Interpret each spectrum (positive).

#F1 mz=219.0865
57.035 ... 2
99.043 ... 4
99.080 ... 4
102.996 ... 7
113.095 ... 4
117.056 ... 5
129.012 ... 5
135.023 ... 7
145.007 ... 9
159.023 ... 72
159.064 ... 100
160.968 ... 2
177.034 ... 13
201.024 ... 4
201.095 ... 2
Tentatively triacetin, CC(=O)OCC(COC(C)=O)OC(C)=O (C9H14O6, [M+H]+). RT = 323 s.
Chance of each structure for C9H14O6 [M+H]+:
- 0.58 triacetin, CC(=O)OCC(COC(C)=O)OC(C)=O
- 0.42 something else
Assigned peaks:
- 99.043 C5H7O2+
- 159.064 C7H11O4+

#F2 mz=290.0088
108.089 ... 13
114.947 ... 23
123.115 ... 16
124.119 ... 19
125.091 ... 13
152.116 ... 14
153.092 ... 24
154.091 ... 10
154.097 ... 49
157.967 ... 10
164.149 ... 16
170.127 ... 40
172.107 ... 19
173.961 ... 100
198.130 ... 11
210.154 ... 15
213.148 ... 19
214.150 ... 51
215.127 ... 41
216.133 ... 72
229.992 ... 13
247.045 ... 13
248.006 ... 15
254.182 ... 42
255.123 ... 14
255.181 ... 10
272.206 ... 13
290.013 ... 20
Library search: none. No formula scored well. Losses from the precursor: C5H8O4 to 157.967. RT = 324 s

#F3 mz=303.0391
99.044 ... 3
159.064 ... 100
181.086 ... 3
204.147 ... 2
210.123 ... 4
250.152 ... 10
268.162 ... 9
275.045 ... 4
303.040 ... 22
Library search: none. Candidate ion formulas, none certain: C9H11N4O6S+, score 0.38. RT = 324 s

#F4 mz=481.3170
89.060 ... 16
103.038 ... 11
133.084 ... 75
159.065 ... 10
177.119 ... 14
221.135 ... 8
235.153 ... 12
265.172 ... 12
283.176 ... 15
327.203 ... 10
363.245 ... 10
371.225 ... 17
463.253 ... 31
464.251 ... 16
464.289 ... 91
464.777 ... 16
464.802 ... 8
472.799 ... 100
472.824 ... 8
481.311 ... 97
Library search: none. No formula scored well. Losses from the precursor: NH3 to 464.289. Small ions: 89.060 C4H9O2+. Commonly read as 89.060 (polyethylene glycol unit), though other structures fit. RT = 325 s

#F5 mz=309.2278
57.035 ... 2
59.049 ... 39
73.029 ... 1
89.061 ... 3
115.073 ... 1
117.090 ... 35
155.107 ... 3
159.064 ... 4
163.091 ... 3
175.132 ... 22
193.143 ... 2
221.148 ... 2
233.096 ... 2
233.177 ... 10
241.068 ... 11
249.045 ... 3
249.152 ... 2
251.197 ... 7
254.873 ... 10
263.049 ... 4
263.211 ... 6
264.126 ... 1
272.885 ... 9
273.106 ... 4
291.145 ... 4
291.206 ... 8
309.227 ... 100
[M+H]+ of C15H32O6; a weak lead is PPG (5), CC(O)COC(C)COC(C)COC(C)COC(C)CO or something close to it. Class: Organooxygen compounds. RT = 326 s.
Chance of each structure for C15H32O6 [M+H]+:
- 0.43 PPG (5), CC(O)COC(C)COC(C)COC(C)COC(C)CO
- 0.11 CC(O)COC(C)COCC(C)OCC(C)OCC(C)O
- 0.05 CC(O)COCC(C)OC(C)COCC(C)OC(C)CO
- 0.41 something else
Assigned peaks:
- 59.049 C3H7O+
- 117.090 C6H13O2+
- 155.107 C9H15O2+
- 175.132 C9H19O3+
- 193.143 C9H21O4+
- 309.227 C15H33O6+ (precursor)

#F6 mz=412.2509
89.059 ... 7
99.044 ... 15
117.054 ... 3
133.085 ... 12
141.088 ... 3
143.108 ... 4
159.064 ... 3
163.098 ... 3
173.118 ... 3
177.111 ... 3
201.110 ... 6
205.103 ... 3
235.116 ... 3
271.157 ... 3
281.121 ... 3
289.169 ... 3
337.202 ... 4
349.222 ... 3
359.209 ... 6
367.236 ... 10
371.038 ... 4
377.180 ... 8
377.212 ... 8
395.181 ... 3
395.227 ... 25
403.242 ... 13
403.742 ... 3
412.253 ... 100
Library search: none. No formula scored well. Losses from the precursor: H2O + NH3 to 377.212. Small ions: 143.108 C8H15O2+, 117.054 C5H9O3+, 89.059 C4H9O2+. Commonly read as 89.059 (polyethylene glycol unit), though other structures fit. RT = 326 s

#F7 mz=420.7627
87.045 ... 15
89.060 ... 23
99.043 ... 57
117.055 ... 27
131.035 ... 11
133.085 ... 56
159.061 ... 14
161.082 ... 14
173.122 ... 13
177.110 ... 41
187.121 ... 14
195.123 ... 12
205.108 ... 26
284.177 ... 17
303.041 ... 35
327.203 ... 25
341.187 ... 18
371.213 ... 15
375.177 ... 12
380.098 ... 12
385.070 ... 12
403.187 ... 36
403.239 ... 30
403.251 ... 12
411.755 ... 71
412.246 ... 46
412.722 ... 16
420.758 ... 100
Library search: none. No formula scored well. Small ions: 117.055 C5H9O3+, 89.060 C4H9O2+, 87.045 C4H7O2+. Commonly read as 89.060 (polyethylene glycol unit), though other structures fit. RT = 326 s

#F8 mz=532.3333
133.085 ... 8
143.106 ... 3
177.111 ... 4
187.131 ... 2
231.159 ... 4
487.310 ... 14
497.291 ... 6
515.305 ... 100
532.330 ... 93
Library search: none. No formula scored well. Losses from the precursor: NH3 to 515.305, CH3NO to 487.310. RT = 327 s

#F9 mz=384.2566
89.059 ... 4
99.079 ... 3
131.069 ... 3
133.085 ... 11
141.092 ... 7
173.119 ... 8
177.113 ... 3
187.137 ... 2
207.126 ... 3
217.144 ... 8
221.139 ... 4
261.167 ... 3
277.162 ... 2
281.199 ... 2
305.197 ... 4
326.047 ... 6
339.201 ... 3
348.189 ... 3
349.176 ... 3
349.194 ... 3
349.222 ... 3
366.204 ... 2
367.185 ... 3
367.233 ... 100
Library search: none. Candidate ion formulas, none certain: C21H38NO3S+, score 0.55; C17H38NO8+, score 0.31. If C21H38NO3S+: fragment formulas: 367.233 C21H35O3S+, 141.092 C8H13O2+. RT = 329 s

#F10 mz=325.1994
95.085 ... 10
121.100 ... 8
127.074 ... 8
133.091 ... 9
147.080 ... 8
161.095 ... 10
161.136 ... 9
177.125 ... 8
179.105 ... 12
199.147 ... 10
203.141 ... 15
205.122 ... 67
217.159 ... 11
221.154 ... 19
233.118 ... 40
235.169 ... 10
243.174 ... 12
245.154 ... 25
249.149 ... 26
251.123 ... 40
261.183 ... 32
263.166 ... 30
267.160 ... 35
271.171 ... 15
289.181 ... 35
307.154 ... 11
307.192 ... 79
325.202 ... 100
Tentative composition C18H29O5+. RT = 331 s.
Assigned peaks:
- 95.085 C7H11+
- 147.080 C10H11O+
- 161.095 C11H13O+
- 199.147 C15H19+
- 205.122 C13H17O2+
- 217.159 C15H21O+
- 221.154 C14H21O2+
- 235.169 C15H23O2+
- 243.174 C17H23O+
- 245.154 C16H21O2+
- 249.149 C15H21O3+
- 261.183 C17H25O2+
- 267.160 C15H23O4+
- 289.181 C18H25O3+
- 307.192 C18H27O4+
- 325.202 C18H29O5+ (precursor)

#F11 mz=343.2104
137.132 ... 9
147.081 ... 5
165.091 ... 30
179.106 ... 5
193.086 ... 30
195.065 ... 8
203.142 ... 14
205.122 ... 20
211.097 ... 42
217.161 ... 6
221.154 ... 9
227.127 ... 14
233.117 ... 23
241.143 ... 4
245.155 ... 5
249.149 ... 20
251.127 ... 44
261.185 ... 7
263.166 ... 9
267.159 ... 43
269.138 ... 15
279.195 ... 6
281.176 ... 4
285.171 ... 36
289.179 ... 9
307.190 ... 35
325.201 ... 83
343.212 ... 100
Tentative composition C18H31O6+. This scan alone may not settle the call. RT = 331 s.
Assigned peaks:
- 137.132 C10H17+
- 147.081 C10H11O+
- 165.091 C10H13O2+
- 179.106 C11H15O2+
- 211.097 C11H15O4+
- 221.154 C14H21O2+
- 227.127 C12H19O4+
- 241.143 C13H21O4+
- 249.149 C15H21O3+
- 261.185 C17H25O2+
- 263.166 C16H23O3+
- 267.159 C15H23O4+
- 269.138 C14H21O5+
- 279.195 C17H27O3+
- 281.176 C16H25O4+
- 285.171 C15H25O5+
- 289.179 C18H25O3+
- 307.190 C18H27O4+
- 325.201 C18H29O5+
- 343.212 C18H31O6+ (precursor)

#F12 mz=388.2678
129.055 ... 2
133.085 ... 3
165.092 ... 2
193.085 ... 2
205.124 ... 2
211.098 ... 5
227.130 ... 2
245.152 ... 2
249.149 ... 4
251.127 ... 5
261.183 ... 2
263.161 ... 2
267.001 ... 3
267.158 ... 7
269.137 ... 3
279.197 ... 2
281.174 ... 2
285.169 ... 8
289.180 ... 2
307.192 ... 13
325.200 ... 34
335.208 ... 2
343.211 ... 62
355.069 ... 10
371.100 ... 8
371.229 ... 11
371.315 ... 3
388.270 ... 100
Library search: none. Candidate ion formulas, none certain: C20H38NO6+, score 0.22. Losses from the precursor: C2H7N to 343.211. RT = 331 s

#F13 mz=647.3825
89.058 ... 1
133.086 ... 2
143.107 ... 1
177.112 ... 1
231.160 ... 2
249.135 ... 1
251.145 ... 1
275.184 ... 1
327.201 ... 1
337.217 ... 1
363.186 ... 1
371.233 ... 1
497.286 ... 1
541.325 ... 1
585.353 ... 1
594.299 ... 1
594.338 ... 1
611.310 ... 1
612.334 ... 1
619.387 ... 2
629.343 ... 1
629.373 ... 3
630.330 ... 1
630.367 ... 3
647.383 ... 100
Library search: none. No formula scored well. Losses from the precursor: H2O to 629.373, CO to 619.387. Small ions: 143.107 C8H15O2+. RT = 334 s

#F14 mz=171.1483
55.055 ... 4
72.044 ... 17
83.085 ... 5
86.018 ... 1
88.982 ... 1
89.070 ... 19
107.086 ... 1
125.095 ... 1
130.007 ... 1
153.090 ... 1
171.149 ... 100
C9H19N2O+; most likely C9H18N2O as [M+H]+. No structure assigned. RT = 338 s.
Chance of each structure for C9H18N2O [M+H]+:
- 0.28 3-Cyclohexyl-1,1-dimethylurea, CN(C)C(=O)NC1CCCCC1
- 0.72 something else
Assigned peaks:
- 55.055 C4H7+
- 72.044 C3H6NO+
- 83.085 C6H11+
- 89.070 C3H9N2O+
- 107.086 C8H11+
- 171.149 C9H19N2O+ (precursor)

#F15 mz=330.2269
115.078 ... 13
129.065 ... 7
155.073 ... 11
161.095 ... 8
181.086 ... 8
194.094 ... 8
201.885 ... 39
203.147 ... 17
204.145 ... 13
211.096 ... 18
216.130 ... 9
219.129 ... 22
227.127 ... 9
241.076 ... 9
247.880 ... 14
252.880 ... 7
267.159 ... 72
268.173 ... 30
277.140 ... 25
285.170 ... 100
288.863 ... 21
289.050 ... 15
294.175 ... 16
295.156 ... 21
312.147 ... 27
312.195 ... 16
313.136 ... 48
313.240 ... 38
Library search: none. No formula scored well. Losses from the precursor: C2H7N to 285.170. Small ions: 129.065 C5H9N2O2+. RT = 339 s

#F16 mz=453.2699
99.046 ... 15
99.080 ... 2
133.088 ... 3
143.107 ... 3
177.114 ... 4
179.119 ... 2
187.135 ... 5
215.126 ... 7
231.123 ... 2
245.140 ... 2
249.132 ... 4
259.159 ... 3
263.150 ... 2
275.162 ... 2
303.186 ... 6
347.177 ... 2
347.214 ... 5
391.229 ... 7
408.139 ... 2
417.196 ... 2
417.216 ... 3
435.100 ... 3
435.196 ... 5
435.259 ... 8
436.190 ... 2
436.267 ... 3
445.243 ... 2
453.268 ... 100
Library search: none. No formula scored well. Losses from the precursor: H2O to 435.259. Small ions: 143.107 C8H15O2+. RT = 343 s

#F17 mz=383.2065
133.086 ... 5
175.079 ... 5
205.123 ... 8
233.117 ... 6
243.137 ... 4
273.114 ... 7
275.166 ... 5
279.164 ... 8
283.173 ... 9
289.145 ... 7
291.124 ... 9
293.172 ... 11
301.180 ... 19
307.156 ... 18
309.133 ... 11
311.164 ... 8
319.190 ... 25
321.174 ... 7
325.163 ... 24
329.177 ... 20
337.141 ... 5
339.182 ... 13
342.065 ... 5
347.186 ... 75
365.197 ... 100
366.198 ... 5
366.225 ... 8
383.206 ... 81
C20H31O7+; most likely C20H30O7 as [M+H]+. No structure assigned. RT = 345 s.
Assigned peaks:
- 133.086 C6H13O3+
- 205.123 C13H17O2+
- 233.117 C14H17O3+
- 283.173 C12H27O7+
- 289.145 C17H21O4+
- 293.172 C17H25O4+
- 301.180 C19H25O3+
- 307.156 C17H23O5+
- 309.133 C16H21O6+
- 311.164 C20H23O3+
- 319.190 C19H27O4+
- 325.163 C17H25O6+
- 339.182 C18H27O6+
- 347.186 C20H27O5+
- 365.197 C20H29O6+
- 383.206 C20H31O7+ (precursor)

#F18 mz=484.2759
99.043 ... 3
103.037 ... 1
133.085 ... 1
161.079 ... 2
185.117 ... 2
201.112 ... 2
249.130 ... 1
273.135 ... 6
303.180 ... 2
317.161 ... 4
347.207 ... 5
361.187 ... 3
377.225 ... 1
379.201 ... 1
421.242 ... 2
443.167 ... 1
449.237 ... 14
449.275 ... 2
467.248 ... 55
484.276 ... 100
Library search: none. No formula scored well. Losses from the precursor: NH3 to 467.248, H2O + NH3 to 449.237. RT = 346 s

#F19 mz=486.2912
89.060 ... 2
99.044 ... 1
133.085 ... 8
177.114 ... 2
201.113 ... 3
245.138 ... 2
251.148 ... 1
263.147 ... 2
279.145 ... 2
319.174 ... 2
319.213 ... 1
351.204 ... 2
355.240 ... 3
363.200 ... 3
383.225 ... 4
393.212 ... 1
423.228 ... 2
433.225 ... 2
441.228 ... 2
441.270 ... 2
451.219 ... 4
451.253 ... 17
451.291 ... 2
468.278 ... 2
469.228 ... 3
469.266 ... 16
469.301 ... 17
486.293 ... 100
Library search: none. No formula scored well. Losses from the precursor: NH3 to 469.266, H2O + NH3 to 451.253. Small ions: 89.060 C4H9O2+. RT = 346 s

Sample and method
Sample origin: Escherichia coli
Mass spectrometer: TripleTOF 6600
Run details: strain: W3110; time: 24 h (stationary phase)
Dataset: Multi-omics of E coli W3110 microbeMASST submission
